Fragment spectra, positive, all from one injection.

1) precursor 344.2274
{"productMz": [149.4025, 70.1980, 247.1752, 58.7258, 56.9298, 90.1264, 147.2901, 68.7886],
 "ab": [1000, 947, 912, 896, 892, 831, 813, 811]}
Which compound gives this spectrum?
Ion formula probably C14H34NO8+. A better scan would help confirm this. Much of the strong signal is not assigned to this ion. It comes off at 365 s. Energy setting: 50.

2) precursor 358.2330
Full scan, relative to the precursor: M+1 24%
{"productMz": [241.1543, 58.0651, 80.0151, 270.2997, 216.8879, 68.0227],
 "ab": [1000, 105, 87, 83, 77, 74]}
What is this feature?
Ion formula probably C17H32N3O5+. A better scan would help confirm this. Estimated probability 0.85. It comes off at 366 s. Energy setting: 50.
Annotated peaks: 58.0651 C3H8N+ | 241.1543 C12H21N2O3+

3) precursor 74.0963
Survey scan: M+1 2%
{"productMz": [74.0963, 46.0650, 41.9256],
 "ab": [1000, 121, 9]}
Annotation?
Ion formula C4H12N+; adduct and structure open. Class: Organonitrogen compounds. A better scan would help confirm this. Estimated probability 0.98. It comes off at 366 s. Energy setting: 50.
Annotated peaks: 46.0650 C2H8N+ (C2H4 lost) | 74.0963 C4H12N+ (precursor)

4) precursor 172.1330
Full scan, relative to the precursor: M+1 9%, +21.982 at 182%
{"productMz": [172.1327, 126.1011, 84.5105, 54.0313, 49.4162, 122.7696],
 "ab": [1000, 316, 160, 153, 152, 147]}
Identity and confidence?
Ion formula C9H18NO2+; adduct and structure open. A better scan would help confirm this. It comes off at 366 s. Energy setting: 50.

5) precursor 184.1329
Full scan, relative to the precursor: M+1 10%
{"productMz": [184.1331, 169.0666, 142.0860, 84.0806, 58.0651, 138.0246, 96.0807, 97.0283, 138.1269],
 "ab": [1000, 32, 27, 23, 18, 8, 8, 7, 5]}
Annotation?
Ion formula C10H18NO2+; adduct and structure open. Estimated probability 0.98. It comes off at 365 s. Energy setting: 50.
Annotated peaks: 58.0651 C3H8N+ | 84.0806 C5H10N+ | 96.0807 C6H10N+ (C4H8O2 lost) | 97.0283 C5H5O2+ (C5H13N lost) | 138.1269 C9H16N+ (CH2O2 lost) | 142.0860 C7H12NO2+ (C3H6 lost) | 184.1331 C10H18NO2+ (precursor)

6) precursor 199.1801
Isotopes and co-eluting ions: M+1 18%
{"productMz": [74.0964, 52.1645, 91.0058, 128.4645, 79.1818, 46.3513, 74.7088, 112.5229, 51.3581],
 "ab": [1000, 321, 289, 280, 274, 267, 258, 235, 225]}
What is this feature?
Ion formula C11H23N2O+; adduct and structure open. A better scan would help confirm this. Much of the strong signal is not assigned to this ion. It comes off at 366 s. Energy setting: 50.

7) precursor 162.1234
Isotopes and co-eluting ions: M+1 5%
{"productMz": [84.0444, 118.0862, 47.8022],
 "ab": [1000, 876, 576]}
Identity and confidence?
Ion formula C6H16N3O2+; adduct and structure open. Estimated probability 0.93. It comes off at 365 s. Energy setting: 50.
Annotated peaks: 84.0444 C4H6NO+ (C2H10N2O lost) | 118.0862 C5H12NO2+ (CH4N2 lost)

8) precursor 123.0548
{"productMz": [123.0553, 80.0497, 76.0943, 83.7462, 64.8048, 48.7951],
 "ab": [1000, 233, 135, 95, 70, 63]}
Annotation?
Ion formula C6H7N2O+; adduct and structure open. A better scan would help confirm this. It comes off at 366 s. Energy setting: 50.

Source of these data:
Source: Homo sapiens (uninfected)
Mass spectrometer: Thermo Orbitrap Exploris 240
This injection: dose: 41 µM; health: uninfected; time: 12 h; material: red blood cells; chromatography: HILIC; Atlantis Premier BEH Z-HILIC (100 x 2.1mm, 1.7um)
Dataset: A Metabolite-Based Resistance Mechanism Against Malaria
